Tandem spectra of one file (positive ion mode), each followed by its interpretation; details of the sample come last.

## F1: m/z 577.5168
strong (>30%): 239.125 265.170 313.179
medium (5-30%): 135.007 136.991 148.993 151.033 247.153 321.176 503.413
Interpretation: Composition C37H69O4+; not identified further. This scan alone may not settle the call. Some main peaks are unassigned, so the spectrum may be mixed. RT 28.2 min.

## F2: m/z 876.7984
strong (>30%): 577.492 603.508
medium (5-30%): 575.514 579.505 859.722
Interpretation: Ion formula probably C55H106NO6+. Some main peaks are unassigned, so the spectrum may be mixed. RT 28.2 min.

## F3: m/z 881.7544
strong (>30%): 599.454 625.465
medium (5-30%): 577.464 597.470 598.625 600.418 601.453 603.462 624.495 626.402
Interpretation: Composition C55H102NaO6+; not identified further. This scan alone may not settle the call. Some main peaks are unassigned, so the spectrum may be mixed. RT 28.2 min.

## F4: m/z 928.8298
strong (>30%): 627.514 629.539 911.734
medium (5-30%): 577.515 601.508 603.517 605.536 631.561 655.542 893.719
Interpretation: Composition C59H110NO6+; not identified further. This scan alone may not settle the call. Some main peaks are unassigned, so the spectrum may be mixed. RT 28.2 min.

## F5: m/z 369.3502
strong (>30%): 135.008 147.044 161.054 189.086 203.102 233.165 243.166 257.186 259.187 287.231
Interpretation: Composition C27H45+; not identified further. This scan alone may not settle the call. Some main peaks are unassigned, so the spectrum may be mixed. RT 28.2 min.

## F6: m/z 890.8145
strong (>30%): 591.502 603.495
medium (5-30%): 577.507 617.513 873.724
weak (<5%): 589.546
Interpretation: Composition C56H108NO6+; not identified further. RT 28.2 min.

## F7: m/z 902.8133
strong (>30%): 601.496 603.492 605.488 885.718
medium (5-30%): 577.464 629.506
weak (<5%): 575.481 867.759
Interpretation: Composition C57H108NO6+; not identified further. This scan alone may not settle the call. Some main peaks are unassigned, so the spectrum may be mixed. RT 28.2 min.

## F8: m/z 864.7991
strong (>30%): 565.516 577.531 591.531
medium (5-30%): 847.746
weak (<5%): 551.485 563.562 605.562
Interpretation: C54H106NO6+; most likely C54H102O6 as [M+NH4]+. No structure assigned. RT 28.2 min.

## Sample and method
Species: Homo sapiens
Mass spectrometer: LTQ Velos ETD
Preparation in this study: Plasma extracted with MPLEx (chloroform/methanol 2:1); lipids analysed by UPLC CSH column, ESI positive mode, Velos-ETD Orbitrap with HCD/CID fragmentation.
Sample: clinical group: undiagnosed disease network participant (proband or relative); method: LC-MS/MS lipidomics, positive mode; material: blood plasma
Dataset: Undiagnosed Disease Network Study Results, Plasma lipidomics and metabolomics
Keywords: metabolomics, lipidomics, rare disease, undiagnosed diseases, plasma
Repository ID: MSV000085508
